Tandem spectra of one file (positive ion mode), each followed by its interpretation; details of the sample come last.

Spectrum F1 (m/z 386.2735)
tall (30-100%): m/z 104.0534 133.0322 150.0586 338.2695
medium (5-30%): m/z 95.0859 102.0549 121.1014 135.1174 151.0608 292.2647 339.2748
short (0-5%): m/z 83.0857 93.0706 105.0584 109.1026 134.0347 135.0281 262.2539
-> Likely the lipid FA 16:1 amide of methionine (C21H39NO3S, [M+H]+). Confidence 0.75. It comes off at 8.0 min.
Fragment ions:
- m/z 83.0857 C6H11+
- m/z 93.0706 C7H9+
- m/z 95.0859 C7H11+
- m/z 102.0549 C4H8NO2+
- m/z 104.0534 C4H10NS+
- m/z 121.1014 C9H13+
- m/z 133.0322 C5H9O2S+
- m/z 135.1174 C10H15+
- m/z 150.0586 C5H12NO2S+
- m/z 262.2539 C18H32N+
- m/z 292.2647 C19H34NO+ (C2H6O2S lost)
- m/z 338.2695 C20H36NO3+ (CH4S lost)

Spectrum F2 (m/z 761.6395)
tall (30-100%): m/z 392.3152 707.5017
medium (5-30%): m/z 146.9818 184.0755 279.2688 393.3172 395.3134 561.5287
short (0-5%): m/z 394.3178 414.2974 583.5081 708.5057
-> Tentative composition C44H86N2NaO6+. Confidence 0.83. It comes off at 8.8 min.
Fragment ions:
- m/z 184.0755 C12H10NO+
- m/z 279.2688 C19H35O+

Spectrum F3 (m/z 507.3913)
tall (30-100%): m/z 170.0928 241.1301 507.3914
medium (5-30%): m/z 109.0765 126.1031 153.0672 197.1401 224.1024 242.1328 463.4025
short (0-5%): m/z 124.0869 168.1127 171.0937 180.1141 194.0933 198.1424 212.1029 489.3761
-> Likely CCCCCCCCCCCCCCCCCC(=O)NCCC(=O)NC(Cc1cncn1C)C(=O)O or a close isomer (C28H50N4O4, [M+H]+). Likely class: Carboxylic acids and derivatives. Confidence 0.76. It comes off at 7.3 min.
Candidates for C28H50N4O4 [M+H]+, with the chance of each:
- CCCCCCCCCCCCCCCCCC(=O)NCCC(=O)NC(Cc1cncn1C)C(=O)O, p=76%
- something else, p=24%
Fragment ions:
- m/z 109.0765 C6H9N2+
- m/z 126.1031 C6H12N3+
- m/z 153.0672 C7H9N2O2+
- m/z 170.0928 C7H12N3O2+
- m/z 180.1141 C9H14N3O+
- m/z 197.1401 C9H17N4O+
- m/z 224.1024 C10H14N3O3+
- m/z 241.1301 C10H17N4O3+
- m/z 463.4025 C27H51N4O2+ (CO2 lost)
- m/z 507.3914 C28H51N4O4+ precursor

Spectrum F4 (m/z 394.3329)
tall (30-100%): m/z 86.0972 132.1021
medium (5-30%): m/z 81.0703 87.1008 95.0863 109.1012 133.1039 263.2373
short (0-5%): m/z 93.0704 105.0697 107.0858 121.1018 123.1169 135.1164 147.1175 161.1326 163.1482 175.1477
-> A weak lead: FA 18:2 amide of leucine, C24H43NO3, [M+H]+. Confidence 0.64. It comes off at 8.5 min.
Fragment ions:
- m/z 81.0703 C6H9+
- m/z 86.0972 C5H12N+
- m/z 93.0704 C7H9+
- m/z 95.0863 C7H11+
- m/z 109.1012 C8H13+
- m/z 123.1169 C9H15+
- m/z 132.1021 C6H14NO2+
- m/z 263.2373 C18H31O+

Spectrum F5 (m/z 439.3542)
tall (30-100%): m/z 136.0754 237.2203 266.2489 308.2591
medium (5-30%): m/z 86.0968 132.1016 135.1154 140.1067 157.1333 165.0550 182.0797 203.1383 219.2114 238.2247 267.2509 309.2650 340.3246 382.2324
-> Candidate ion formulas, none certain: C25H47N2O4+ (score 0.35, explains 60%). By mass alone: 86.0968 C5H12N+. It comes off at 7.8 min.

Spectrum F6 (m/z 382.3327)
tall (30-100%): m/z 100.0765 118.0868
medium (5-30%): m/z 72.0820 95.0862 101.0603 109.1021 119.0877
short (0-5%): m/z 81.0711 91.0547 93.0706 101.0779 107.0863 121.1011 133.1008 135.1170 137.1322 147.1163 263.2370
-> A weak lead: FA 18:1 amide of valine, C23H43NO3, [M+H]+. Confidence 0.67. It comes off at 8.3 min.
Fragment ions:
- m/z 81.0711 C6H9+
- m/z 95.0862 C7H11+
- m/z 100.0765 C5H10NO+
- m/z 101.0603 C5H9O2+
- m/z 109.1021 C8H13+
- m/z 118.0868 C5H12NO2+
- m/z 121.1011 C9H13+

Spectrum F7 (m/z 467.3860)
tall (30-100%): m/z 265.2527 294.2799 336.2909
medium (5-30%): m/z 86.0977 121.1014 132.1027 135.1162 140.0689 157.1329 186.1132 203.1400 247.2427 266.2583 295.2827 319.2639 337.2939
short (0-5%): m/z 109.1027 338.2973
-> C27H51N2O4+; most likely C27H50N2O4 as [M+H]+. No structure assigned. Likely class: Carboxylic acids and derivatives. Confidence 0.82. It comes off at 8.4 min.
Fragment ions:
- m/z 121.1014 C9H13+
- m/z 132.1027 C6H14NO2+
- m/z 135.1162 C10H15+
- m/z 186.1132 C9H16NO3+
- m/z 203.1400 C9H19N2O3+
- m/z 247.2427 C18H31+
- m/z 265.2527 C18H33O+
- m/z 294.2799 C19H36NO+
- m/z 319.2639 C21H35O2+
- m/z 336.2909 C21H38NO2+

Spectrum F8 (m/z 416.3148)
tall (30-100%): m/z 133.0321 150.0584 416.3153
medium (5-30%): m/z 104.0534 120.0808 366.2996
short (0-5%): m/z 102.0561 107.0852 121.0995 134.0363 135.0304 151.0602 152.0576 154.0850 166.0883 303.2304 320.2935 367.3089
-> By mass alone: 135.0304 C5H3N4O+, 120.0808 C8H10N+, 107.0852 C8H11+. Commonly read as 120.0808 (phenylalanine immonium), though other structures fit. It comes off at 8.6 min.

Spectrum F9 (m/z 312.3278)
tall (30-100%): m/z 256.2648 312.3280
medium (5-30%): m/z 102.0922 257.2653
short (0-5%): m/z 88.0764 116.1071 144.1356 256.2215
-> C20H42NO+; most likely C20H41NO as [M+H]+. No structure assigned. Confidence 0.99. It comes off at 9.2 min.
Candidates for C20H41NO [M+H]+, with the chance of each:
- Palmitamide, N-isobutyl-, CCCCCCCCCCCCCCCC(=O)NCC(C)C, p=9%
- N-butylhexadecanamide, CCCCCCCCCCCCCCCC(=O)NCCCC, p=8%
- something else, p=83%
Fragment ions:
- m/z 88.0764 C4H10NO+
- m/z 102.0922 C5H12NO+
- m/z 116.1071 C6H14NO+
- m/z 256.2648 C16H34NO+ (C4H8 lost)
- m/z 312.3280 C20H42NO+ precursor

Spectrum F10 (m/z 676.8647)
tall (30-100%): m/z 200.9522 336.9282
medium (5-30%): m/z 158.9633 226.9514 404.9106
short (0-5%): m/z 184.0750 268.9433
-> Reads as inorganic or metal-containing ion. Confidence 0.80. It comes off at 13.2 min.

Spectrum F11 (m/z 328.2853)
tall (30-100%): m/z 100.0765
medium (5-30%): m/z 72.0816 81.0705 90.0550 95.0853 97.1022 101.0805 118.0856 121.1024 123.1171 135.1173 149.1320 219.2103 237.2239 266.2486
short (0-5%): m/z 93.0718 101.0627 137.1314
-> C19H38NO3+; most likely C19H37NO3 as [M+H]+. No structure assigned. Confidence 0.74. It comes off at 7.5 min.
Candidates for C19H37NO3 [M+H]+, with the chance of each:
- Val-C14:0, CCCCCCCCCCCCCC(=O)NC(C(=O)O)C(C)C, p=13%
- something else, p=87%
Fragment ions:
- m/z 72.0816 C4H10N+
- m/z 81.0705 C6H9+
- m/z 90.0550 C3H8NO2+
- m/z 95.0853 C7H11+
- m/z 97.1022 C7H13+
- m/z 100.0765 C5H10NO+
- m/z 118.0856 C5H12NO2+
- m/z 121.1024 C9H13+
- m/z 123.1171 C9H15+
- m/z 135.1173 C10H15+
- m/z 149.1320 C11H17+
- m/z 219.2103 C16H27+
- m/z 266.2486 C17H32NO+ (C2H6O2 lost)

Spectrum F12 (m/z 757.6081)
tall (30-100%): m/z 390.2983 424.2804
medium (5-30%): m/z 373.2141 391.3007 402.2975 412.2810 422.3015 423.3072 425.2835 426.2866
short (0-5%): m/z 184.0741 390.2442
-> Likely the lipid FA 16:1 amide of leucine (C22H41NO3, [2M+Na]+). Another ion of the same compound would help confirm this. Confidence 0.88. It comes off at 8.4 min.
Fragment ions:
- m/z 390.2983 C22H41NNaO3+
- m/z 402.2975 C23H41NNaO3+
- m/z 423.3072 C23H44NaO5+

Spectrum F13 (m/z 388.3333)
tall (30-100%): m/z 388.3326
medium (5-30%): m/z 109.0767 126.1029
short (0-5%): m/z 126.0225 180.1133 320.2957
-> Tentative composition C24H42N3O+. Confidence 0.69. It comes off at 7.0 min.
Candidates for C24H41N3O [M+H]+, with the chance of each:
- 1-[(Z)-heptadec-8-enyl]-3-(pyridin-3-ylmethyl)urea, CCCCCCCCC=CCCCCCCCNC(=O)NCc1cccnc1, p=29%
- something else, p=71%
Fragment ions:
- m/z 109.0767 C6H9N2+
- m/z 126.1029 C6H12N3+
- m/z 180.1133 C9H14N3O+
- m/z 320.2957 C21H38NO+ (C3H4N2 lost)
- m/z 388.3326 C24H42N3O+ precursor

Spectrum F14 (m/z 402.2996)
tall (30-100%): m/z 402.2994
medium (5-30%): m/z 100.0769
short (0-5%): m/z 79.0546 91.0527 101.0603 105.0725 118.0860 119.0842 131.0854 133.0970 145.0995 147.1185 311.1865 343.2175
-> A weak lead: FA 16:1 amide of phenylalanine, C25H39NO3, [M+H]+. A better scan would help confirm this. Confidence 0.58. It comes off at 7.9 min.
Fragment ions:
- m/z 79.0546 C6H7+
- m/z 100.0769 C5H10NO+
- m/z 101.0603 C5H9O2+
- m/z 118.0860 C5H12NO2+
- m/z 131.0854 C10H11+
- m/z 402.2994 C25H40NO3+ precursor

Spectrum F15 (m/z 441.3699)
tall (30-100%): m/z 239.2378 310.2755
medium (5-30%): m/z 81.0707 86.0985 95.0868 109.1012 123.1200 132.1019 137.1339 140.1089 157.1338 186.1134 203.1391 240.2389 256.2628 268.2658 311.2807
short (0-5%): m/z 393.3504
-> C25H49N2O4+; most likely C25H48N2O4 as [M+H]+. No structure assigned. Likely class: Carboxylic acids and derivatives. Confidence 0.82. It comes off at 8.2 min.
Fragment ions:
- m/z 81.0707 C6H9+
- m/z 109.1012 C8H13+
- m/z 132.1019 C6H14NO2+
- m/z 157.1338 C8H17N2O+
- m/z 186.1134 C9H16NO3+
- m/z 203.1391 C9H19N2O3+
- m/z 239.2378 C16H31O+
- m/z 310.2755 C19H36NO2+
- m/z 393.3504 C24H45N2O2+ (CH4O2 lost)

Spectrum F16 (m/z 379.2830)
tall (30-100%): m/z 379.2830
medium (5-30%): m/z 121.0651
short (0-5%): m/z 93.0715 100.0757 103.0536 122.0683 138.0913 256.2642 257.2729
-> Likely the lipid MG 18:1 (C21H40O4, [M+Na]+). Another ion of the same compound would help confirm this. Confidence 0.86. It comes off at 8.6 min.
Fragment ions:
- m/z 103.0536 C8H7+
- m/z 121.0651 C8H9O+
- m/z 379.2830 C21H40NaO4+ precursor

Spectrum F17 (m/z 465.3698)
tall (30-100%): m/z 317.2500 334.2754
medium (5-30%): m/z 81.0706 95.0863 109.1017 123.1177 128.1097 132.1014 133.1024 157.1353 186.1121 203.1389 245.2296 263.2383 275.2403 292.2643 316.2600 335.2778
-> Tentative composition C27H49N2O4+. Likely class: Carboxylic acids and derivatives. Confidence 0.85. It comes off at 8.1 min.
Fragment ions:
- m/z 81.0706 C6H9+
- m/z 95.0863 C7H11+
- m/z 109.1017 C8H13+
- m/z 123.1177 C9H15+
- m/z 132.1014 C6H14NO2+
- m/z 133.1024 C10H13+
- m/z 186.1121 C9H16NO3+
- m/z 203.1389 C9H19N2O3+
- m/z 263.2383 C18H31O+
- m/z 292.2643 C19H34NO+
- m/z 334.2754 C21H36NO2+

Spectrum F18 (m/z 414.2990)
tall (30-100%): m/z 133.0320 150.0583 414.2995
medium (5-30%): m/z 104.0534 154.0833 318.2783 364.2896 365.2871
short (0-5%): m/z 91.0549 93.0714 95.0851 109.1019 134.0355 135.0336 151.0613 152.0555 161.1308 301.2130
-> The ion is C24H41NNaO3+. Another ion of the same compound would help confirm this. Some main peaks are unassigned, so the spectrum may be mixed. It comes off at 8.2 min.

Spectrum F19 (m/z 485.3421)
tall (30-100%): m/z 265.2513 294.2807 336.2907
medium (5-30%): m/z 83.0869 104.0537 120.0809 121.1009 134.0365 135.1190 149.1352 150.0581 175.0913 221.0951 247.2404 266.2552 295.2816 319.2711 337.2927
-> Tentative composition C26H49N2O4S+. Confidence 0.81. It comes off at 8.2 min.
Fragment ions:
- m/z 104.0537 C4H10NS+
- m/z 120.0809 C8H10N+
- m/z 121.1009 C9H13+
- m/z 150.0581 C5H12NO2S+
- m/z 175.0913 C7H15N2OS+
- m/z 221.0951 C8H17N2O3S+
- m/z 294.2807 C19H36NO+
- m/z 336.2907 C21H38NO2+

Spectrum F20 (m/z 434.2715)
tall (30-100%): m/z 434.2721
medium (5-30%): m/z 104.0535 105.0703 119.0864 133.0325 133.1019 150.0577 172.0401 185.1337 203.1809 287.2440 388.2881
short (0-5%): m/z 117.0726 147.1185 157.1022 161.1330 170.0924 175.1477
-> A weak lead: FA 18:2 amide of methionine, C23H41NO3S, [M+Na]+. Confidence 0.62. It comes off at 8.2 min.
Fragment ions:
- m/z 104.0535 C4H10NS+
- m/z 105.0703 C8H9+
- m/z 117.0726 C6H13S+
- m/z 119.0864 C9H11+
- m/z 133.0325 C5H9O2S+
- m/z 133.1019 C10H13+
- m/z 150.0577 C5H12NO2S+
- m/z 157.1022 C12H13+
- m/z 161.1330 C12H17+
- m/z 175.1477 C13H19+
- m/z 185.1337 C14H17+
- m/z 203.1809 C15H23+
- m/z 434.2721 C23H41NNaO3S+ precursor

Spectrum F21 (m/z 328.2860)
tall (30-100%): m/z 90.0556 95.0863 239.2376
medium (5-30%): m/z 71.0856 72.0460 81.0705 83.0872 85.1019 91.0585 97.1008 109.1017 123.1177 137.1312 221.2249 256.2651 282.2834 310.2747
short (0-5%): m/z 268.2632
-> C19H38NO3+; most likely C19H37NO3 as [M+H]+. No structure assigned. Likely class: Carboxylic acids and derivatives. Confidence 0.94. It comes off at 8.0 min.
Candidates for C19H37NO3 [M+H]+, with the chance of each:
- Ala-C16:0, CCCCCCCCCCCCCCCC(=O)NC(C)C(=O)O, p=30%
- something else, p=70%
Fragment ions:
- m/z 71.0856 C5H11+
- m/z 81.0705 C6H9+
- m/z 85.1019 C6H13+
- m/z 90.0556 C3H8NO2+
- m/z 95.0863 C7H11+
- m/z 97.1008 C7H13+
- m/z 109.1017 C8H13+
- m/z 123.1177 C9H15+
- m/z 239.2376 C16H31O+ (C3H7NO2 lost)
- m/z 256.2651 C16H34NO+ (C3H4O2 lost)
- m/z 268.2632 C17H34NO+ (C2H4O2 lost)
- m/z 310.2747 C19H36NO2+ (H2O lost)

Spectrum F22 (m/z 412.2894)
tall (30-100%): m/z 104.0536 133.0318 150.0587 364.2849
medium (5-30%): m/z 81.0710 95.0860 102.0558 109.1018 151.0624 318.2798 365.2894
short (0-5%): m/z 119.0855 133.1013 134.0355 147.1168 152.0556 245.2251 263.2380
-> A weak lead: FA 18:2 amide of methionine, C23H41NO3S, [M+H]+. Confidence 0.60. It comes off at 8.3 min.
Fragment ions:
- m/z 81.0710 C6H9+
- m/z 95.0860 C7H11+
- m/z 102.0558 C4H8NO2+
- m/z 104.0536 C4H10NS+
- m/z 109.1018 C8H13+
- m/z 133.0318 C5H9O2S+
- m/z 150.0587 C5H12NO2S+
- m/z 263.2380 C18H31O+
- m/z 318.2798 C21H36NO+ (C2H6O2S lost)
- m/z 364.2849 C22H38NO3+ (CH4S lost)

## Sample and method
Source given for the study: food metagenome
Acquired on: maXis
Extract: ethanol-water (19:1)
Material: ground meat
Strain: Empire brand, raised without antibiotics
Method: C18 RP-UHPLC, positive ESI, maXis Impact
Study: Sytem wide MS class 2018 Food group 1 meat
